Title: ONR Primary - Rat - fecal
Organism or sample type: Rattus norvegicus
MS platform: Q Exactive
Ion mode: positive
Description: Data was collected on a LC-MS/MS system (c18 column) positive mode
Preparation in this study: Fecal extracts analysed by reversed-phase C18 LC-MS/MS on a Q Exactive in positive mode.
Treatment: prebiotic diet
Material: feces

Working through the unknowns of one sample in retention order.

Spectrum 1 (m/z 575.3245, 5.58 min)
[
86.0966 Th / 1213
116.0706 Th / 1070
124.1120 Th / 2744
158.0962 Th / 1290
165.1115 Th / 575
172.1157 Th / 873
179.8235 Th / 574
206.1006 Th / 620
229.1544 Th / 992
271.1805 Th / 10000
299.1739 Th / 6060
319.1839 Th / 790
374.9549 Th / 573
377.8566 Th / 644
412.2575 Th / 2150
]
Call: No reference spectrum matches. Formula: undetermined. By mass alone: 158.0962 C11H12N+, 124.1120 C8H14N+, 86.0966 C5H12N+.

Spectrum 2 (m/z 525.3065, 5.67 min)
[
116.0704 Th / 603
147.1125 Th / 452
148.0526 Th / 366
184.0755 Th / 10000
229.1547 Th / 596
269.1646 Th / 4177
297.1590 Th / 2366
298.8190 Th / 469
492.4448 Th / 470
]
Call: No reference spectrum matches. Formula candidates: C29H41N4O5+ 0.10. By mass alone: 116.0704 C5H10NO2+.

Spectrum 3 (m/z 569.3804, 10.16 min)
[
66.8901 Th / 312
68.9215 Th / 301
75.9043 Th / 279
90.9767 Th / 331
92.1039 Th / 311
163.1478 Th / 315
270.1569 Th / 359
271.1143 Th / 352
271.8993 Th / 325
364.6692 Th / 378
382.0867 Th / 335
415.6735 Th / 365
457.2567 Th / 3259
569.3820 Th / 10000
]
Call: Ion formula probably C33H54NaO6+.
Possible structures for C33H54O6 [M+Na]+ (probability): Tris(2-ethylhexyl)trimellitate, CCCCC(CC)COC(=O)c1ccc(C(=O)OCC(CC)CCCC)c(C(=O)OCC(CC)CCCC)c1: 30%; trioctyl benzene-1,2,4-tricarboxylate, CCCCCCCCOC(=O)c1ccc(C(=O)OCCCCCCCC)c(C(=O)OCCCCCCCC)c1: 5%; trioctan-2-yl benzene-1,2,4-tricarboxylate, CCCCCCC(C)OC(=O)c1ccc(C(=O)OC(C)CCCCCC)c(C(=O)OC(C)CCCCCC)c1: 5%; other: 60%
